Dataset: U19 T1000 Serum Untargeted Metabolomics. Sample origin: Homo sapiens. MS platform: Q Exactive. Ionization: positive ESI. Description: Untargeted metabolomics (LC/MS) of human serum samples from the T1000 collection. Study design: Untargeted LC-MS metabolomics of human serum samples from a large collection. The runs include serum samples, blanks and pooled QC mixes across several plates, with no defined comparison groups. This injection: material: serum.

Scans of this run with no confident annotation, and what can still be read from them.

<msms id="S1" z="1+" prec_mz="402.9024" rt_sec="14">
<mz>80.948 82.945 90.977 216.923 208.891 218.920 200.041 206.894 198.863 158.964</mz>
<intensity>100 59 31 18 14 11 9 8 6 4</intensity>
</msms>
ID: Likely inorganic or metal-containing ion.

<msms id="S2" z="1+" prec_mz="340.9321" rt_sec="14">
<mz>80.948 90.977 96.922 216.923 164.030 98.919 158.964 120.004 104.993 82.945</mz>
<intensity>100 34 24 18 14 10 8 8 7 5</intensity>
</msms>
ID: Likely inorganic or metal-containing ion.

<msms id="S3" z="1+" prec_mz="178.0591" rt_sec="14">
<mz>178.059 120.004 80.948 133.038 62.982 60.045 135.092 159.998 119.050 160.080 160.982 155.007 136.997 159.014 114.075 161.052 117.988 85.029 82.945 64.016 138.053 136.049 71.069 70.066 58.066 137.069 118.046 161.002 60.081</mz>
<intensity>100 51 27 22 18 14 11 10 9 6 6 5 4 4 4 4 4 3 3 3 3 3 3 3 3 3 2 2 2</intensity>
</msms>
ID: Best ion formula, uncertain: C6H9N3NaO2+.

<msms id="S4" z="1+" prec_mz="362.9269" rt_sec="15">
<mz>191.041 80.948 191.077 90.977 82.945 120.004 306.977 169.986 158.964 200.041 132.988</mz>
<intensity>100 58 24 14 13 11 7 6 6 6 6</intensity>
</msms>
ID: Likely inorganic or metal-containing ion. This scan alone may not settle the call.

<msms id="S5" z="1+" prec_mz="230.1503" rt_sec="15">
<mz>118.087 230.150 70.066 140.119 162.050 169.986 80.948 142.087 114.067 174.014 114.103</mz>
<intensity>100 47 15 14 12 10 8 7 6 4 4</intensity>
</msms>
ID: Best ion formula, uncertain: C10H20N3O3+. Another ion of the same compound would help confirm this.
Assigned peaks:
  230.150 = C10H20N3O3+ precursor
  142.087 = C7H12NO2+ loss of C3H8N2O
  140.119 = C7H14N3+ loss of C3H6O3
  118.087 = C5H12NO2+
  114.103 = C5H12N3+
  114.067 = C4H8N3O+
  70.066 = C4H8N+

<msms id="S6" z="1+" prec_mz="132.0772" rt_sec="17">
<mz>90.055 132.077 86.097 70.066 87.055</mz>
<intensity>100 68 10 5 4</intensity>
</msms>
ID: Likely Creatine, CN(CC(=O)O)C(=N)N (C4H9N3O2, [M+H]+). Class: Carboxylic acids and derivatives.
Assigned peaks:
  132.077 = C4H10N3O2+ precursor
  90.055 = C3H8NO2+ loss of CH2N2
  87.055 = C3H7N2O+ loss of CH3NO
Ranked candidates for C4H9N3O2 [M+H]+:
  Creatine, CN(CC(=O)O)C(=N)N: 89%
  not listed: 11%

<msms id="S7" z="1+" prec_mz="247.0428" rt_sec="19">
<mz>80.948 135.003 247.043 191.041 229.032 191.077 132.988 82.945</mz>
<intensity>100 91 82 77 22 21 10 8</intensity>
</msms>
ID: Best ion formula, uncertain: C7H12NaO8+. This spectrum alone may not be enough to confirm it. Some main peaks are unassigned, so the spectrum may be mixed.

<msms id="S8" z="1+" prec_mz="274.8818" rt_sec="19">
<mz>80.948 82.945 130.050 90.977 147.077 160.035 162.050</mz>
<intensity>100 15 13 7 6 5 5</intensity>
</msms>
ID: Probably not a sample metabolite as such: salt cluster ion, C2H2O4Cl2Na5+.
